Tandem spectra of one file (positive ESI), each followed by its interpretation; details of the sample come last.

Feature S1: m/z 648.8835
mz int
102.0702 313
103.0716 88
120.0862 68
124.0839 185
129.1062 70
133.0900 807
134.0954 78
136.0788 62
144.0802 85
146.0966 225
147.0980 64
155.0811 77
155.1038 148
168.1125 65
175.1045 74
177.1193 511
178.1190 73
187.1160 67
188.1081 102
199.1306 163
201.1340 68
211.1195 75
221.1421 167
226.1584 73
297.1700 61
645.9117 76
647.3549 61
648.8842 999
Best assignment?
Fragments with one fitting formula: 146.0966 C10H12N+, 144.0802 C10H10N+. It comes off at 308 s.

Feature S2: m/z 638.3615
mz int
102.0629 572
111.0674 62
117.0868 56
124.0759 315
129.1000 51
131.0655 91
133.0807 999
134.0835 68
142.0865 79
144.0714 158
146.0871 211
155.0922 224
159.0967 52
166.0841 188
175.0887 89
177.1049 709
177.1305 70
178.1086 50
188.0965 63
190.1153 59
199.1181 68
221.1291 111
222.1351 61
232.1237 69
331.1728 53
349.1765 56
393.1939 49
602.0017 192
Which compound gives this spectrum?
Fragments with one fitting formula: 142.0865 C7H12NO2+, 124.0759 C7H10NO+. It comes off at 339 s.

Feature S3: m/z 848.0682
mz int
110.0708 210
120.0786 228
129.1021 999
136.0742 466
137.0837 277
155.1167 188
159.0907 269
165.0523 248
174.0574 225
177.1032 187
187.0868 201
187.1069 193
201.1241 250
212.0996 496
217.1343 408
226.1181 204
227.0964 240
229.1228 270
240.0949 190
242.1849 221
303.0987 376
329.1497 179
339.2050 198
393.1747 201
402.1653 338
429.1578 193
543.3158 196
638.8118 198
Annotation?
Fragments with one fitting formula: 129.1021 C6H13N2O+. It comes off at 379 s.

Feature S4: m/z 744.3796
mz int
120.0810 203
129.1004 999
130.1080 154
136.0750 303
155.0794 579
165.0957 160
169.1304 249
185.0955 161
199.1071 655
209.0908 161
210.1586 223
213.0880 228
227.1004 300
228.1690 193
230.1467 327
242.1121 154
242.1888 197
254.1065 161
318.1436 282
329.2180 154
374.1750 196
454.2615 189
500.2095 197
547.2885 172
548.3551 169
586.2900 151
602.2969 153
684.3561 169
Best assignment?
Precursor loses C2H4O2 to 684.3561. Fragments with one fitting formula: 120.0810 C8H10N+. Often a marker: 120.0810 (phenylalanine immonium); isomers are possible. It comes off at 288 s.

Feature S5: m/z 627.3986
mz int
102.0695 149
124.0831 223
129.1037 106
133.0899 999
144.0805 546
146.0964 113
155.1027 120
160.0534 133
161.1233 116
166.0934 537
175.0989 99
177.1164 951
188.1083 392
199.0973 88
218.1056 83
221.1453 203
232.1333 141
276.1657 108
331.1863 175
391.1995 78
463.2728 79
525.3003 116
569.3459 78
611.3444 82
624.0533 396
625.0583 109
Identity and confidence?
Fragments with one fitting formula: 146.0964 C10H12N+, 144.0805 C10H10N+. It comes off at 336 s.

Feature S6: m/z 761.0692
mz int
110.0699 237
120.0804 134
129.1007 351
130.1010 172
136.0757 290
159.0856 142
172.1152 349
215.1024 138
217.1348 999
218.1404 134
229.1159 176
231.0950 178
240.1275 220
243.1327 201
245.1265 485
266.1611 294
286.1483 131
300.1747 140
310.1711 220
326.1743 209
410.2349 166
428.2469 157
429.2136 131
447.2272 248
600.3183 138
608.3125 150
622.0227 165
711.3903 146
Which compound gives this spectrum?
Fragments with one fitting formula: 136.0757 C8H10NO+, 120.0804 C8H10N+. Often a marker: 136.0757 (tyrosine immonium); isomers are possible. It comes off at 372 s.

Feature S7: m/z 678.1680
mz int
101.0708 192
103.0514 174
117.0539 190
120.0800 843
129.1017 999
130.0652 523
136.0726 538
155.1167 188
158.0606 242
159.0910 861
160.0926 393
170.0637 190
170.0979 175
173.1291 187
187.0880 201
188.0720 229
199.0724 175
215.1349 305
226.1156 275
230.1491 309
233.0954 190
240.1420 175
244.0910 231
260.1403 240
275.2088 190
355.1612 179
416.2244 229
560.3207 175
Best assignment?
Fragments with one fitting formula: 130.0652 C9H8N+, 120.0800 C8H10N+, 117.0539 C5H9O3+, 101.0708 C4H9N2O+. Often a marker: 130.0652 (indole methylene), 120.0800 (phenylalanine immonium); isomers are possible. It comes off at 362 s.

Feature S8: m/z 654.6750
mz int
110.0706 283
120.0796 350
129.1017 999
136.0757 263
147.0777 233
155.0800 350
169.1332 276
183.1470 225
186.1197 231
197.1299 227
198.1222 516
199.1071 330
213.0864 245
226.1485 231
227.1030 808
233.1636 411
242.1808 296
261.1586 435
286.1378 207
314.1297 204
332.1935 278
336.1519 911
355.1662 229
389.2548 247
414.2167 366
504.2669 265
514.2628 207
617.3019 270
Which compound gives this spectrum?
Fragments with one fitting formula: 169.1332 C9H17N2O+, 136.0757 C8H10NO+, 120.0796 C8H10N+. Often a marker: 136.0757 (tyrosine immonium), 120.0796 (phenylalanine immonium); isomers are possible. It comes off at 277 s.

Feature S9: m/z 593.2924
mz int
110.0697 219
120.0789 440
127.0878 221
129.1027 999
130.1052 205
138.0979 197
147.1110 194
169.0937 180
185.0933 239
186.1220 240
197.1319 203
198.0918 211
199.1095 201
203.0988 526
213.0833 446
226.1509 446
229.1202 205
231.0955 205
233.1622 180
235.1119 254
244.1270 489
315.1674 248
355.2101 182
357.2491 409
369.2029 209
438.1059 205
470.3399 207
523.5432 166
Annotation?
Fragments with one fitting formula: 147.1110 C6H15N2O2+. It comes off at 276 s.

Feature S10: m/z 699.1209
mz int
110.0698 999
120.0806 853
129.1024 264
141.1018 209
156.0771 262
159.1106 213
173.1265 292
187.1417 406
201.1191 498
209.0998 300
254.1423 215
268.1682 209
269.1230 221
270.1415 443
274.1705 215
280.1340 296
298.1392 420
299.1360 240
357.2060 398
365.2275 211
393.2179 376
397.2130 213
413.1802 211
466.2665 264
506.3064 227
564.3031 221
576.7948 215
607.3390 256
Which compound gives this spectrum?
Fragments with one fitting formula: 129.1024 C6H13N2O+, 120.0806 C8H10N+. Often a marker: 120.0806 (phenylalanine immonium); isomers are possible. It comes off at 341 s.

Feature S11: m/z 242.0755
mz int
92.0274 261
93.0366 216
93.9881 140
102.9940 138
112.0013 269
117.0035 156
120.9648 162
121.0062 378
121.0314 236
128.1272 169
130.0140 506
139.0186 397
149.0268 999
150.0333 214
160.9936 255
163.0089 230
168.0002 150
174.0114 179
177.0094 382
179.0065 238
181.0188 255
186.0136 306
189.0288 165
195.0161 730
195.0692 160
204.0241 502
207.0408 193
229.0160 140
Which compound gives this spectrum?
Precursor loses C4H8 to 186.0136, C5H8 to 174.0114. Fragments with one fitting formula: 112.0013 C4H2NO3+. It comes off at 406 s.

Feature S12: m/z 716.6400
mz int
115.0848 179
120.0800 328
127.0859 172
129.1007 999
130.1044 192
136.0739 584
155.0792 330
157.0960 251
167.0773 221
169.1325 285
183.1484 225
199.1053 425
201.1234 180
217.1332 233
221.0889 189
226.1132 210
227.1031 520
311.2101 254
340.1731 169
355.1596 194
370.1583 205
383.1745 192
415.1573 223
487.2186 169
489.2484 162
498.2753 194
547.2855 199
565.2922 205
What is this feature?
Fragments with one fitting formula: 120.0800 C8H10N+, 115.0848 C5H11N2O+. Often a marker: 120.0800 (phenylalanine immonium); isomers are possible. It comes off at 288 s.

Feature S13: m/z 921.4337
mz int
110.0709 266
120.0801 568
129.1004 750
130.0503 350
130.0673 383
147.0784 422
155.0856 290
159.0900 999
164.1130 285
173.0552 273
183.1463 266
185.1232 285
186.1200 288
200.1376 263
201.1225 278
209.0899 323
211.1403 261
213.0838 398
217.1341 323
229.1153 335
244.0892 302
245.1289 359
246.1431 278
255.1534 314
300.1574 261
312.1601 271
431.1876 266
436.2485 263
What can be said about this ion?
Fragments with one fitting formula: 155.0856 C12H11+, 120.0801 C8H10N+. Often a marker: 120.0801 (phenylalanine immonium); isomers are possible. It comes off at 418 s.

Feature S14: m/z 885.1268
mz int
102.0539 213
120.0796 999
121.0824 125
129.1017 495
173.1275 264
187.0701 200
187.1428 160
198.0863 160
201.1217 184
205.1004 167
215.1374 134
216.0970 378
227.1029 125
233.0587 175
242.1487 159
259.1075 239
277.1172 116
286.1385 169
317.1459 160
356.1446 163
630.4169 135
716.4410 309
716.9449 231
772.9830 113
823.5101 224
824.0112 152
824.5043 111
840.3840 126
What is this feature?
Fragments with one fitting formula: 120.0796 C8H10N+, 102.0539 C4H8NO2+. Often a marker: 120.0796 (phenylalanine immonium); isomers are possible. It comes off at 399 s.

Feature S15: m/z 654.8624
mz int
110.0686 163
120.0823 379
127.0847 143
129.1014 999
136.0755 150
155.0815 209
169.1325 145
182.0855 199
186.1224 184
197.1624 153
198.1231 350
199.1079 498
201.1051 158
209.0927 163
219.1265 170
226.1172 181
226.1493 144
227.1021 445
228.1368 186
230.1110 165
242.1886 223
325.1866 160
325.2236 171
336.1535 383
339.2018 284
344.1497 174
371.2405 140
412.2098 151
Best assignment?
Fragments with one fitting formula: 136.0755 C8H10NO+. It comes off at 279 s.

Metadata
Organism: Homo sapiens
Acquired on: maXis
Study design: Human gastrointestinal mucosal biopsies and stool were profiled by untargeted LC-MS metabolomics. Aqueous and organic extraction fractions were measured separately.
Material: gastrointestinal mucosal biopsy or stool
Method: aqueous extract, maXis
Data set: Human dataset
MassIVE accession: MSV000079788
